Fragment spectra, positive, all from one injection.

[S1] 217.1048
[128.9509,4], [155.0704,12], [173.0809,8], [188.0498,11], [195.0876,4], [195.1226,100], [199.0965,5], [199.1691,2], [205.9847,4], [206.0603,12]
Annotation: By mass alone: 173.0809 C8H13O4+. Formula: undetermined. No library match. It comes off at 133 s.

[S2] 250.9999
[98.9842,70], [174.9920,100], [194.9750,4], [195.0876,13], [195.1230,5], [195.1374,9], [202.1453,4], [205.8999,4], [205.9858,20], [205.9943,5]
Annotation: Ion formula probably C6H14Cl2O4P+. (p = 0.66). It comes off at 916 s.
Structure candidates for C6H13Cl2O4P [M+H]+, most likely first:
- 0.31 Bis-(1-chloro-2-propyl) phosphate, CC(CCl)OP(=O)(O)OC(C)CCl
- 0.69 something else

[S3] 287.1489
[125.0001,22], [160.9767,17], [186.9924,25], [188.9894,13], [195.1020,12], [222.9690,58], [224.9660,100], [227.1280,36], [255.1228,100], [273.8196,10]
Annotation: Ion formula probably C14H23O6+. The call may need more than this one scan. Some main peaks are unassigned, so the spectrum may be mixed. It comes off at 994 s.

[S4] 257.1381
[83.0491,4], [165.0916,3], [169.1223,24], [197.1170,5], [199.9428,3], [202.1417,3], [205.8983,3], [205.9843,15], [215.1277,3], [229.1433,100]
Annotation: Losses from the precursor: CO to 229.1433. By mass alone: 169.1223 C10H17O2+. Tentative formulas, best first: C13H21O5+ (46% of fragment height). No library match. It comes off at 1041 s.

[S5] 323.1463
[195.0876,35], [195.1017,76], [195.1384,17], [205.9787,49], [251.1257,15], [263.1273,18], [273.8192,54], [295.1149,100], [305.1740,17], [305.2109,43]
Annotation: Ion C15H24NaO6+, likely [M+Na]+ of C15H24O6; structure open. This ion alone may not settle the call. (p = 0.75). It comes off at 1147 s.
Assigned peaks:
- 195.1384 C12H19O2+ (C3H5NaO4 lost)
- 251.1257 C12H20NaO4+ (C3H4O2 lost)
- 263.1273 C15H19O4+ (H5NaO2 lost)
- 295.1149 C13H20NaO6+ (C2H4 lost)

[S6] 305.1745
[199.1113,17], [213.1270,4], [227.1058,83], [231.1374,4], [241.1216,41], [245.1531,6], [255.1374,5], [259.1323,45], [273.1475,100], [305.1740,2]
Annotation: Composition C18H25O4+; not identified further. (p = 1.00). It comes off at 1376 s.
Assigned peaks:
- 199.1113 C14H15O+ (C4H10O3 lost)
- 213.1270 C15H17O+ (C3H8O3 lost)
- 227.1058 C15H15O2+ (C3H10O2 lost)
- 231.1374 C15H19O2+ (C3H6O2 lost)
- 241.1216 C16H17O2+ (C2H8O2 lost)
- 245.1531 C16H21O2+ (C2H4O2 lost)
- 255.1374 C17H19O2+ (CH6O2 lost)
- 259.1323 C16H19O3+ (C2H6O lost)
- 305.1740 precursor

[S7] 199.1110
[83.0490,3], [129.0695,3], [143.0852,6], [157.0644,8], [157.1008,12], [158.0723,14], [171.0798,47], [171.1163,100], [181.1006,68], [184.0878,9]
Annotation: Ion formula probably C14H15O+. (p = 0.90). It comes off at 1379 s.
Assigned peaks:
- 143.0852 C11H11+ (C3H4O lost)
- 157.0644 C11H9O+ (C3H6 lost)
- 157.1008 C12H13+ (C2H2O lost)
- 158.0723 C11H10O+•
- 171.0798 C12H11O+ (C2H4 lost)
- 171.1163 C13H15+ (CO lost)
- 181.1006 C14H13+ (H2O lost)

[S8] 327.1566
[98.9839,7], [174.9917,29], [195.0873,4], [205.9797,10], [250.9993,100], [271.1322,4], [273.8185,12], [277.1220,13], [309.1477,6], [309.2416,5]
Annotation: Composition C18H24NaO4+; not identified further. This ion alone may not settle the call. Some main peaks are unassigned, so the spectrum may be mixed. It comes off at 1386 s.

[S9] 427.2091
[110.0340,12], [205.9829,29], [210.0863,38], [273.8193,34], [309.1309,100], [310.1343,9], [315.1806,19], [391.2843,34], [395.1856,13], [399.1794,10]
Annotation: Ion C23H32NaO6+, likely [M+Na]+ of C23H32O6; structure open. This ion alone may not settle the call. (p = 0.78). It comes off at 1448 s.
Assigned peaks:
- 309.1309 C14H22NaO6+ (C9H10 lost)
- 315.1806 C16H27O6+ (C7H5Na lost)

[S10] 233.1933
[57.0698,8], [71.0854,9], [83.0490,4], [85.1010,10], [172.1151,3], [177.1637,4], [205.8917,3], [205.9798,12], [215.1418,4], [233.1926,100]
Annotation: Ion formula probably C13H29OS+. The call may need more than this one scan. It comes off at 1488 s.

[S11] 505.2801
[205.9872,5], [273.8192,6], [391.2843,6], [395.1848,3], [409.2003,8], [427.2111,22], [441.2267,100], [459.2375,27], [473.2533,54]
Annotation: Ion C28H41O8+, likely [M+H]+ of C28H40O8; structure open. (p = 0.73). It comes off at 1531 s.
Assigned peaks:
- 391.2843 C24H39O4+ (C4H2O4 lost)
- 409.2003 C25H29O5+ (C3H12O3 lost)
- 427.2111 C25H31O6+ (C3H10O2 lost)
- 441.2267 C26H33O6+ (C2H8O2 lost)
- 459.2375 C26H35O7+ (C2H6O lost)
- 473.2533 C27H37O7+ (CH4O lost)

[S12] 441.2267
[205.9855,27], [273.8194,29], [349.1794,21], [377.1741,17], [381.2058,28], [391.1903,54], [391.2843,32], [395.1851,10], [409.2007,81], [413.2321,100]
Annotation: Losses from the precursor: CO to 413.2321, CH4O to 409.2007, C2H6O to 395.1851, C2H4O2 to 381.2058. Formula: undetermined. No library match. It comes off at 1532 s.

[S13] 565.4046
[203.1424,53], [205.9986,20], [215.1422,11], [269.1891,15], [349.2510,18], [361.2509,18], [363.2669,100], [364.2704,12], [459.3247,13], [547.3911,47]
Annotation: Composition C40H53O2+; not identified further. It comes off at 1894 s.

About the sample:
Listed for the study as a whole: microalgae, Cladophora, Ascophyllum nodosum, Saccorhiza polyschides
MS platform: LTQ Orbitrap
Material: microalgal culture extract
Extract: ethyl acetate
Strain: CCAP 931-7
Project: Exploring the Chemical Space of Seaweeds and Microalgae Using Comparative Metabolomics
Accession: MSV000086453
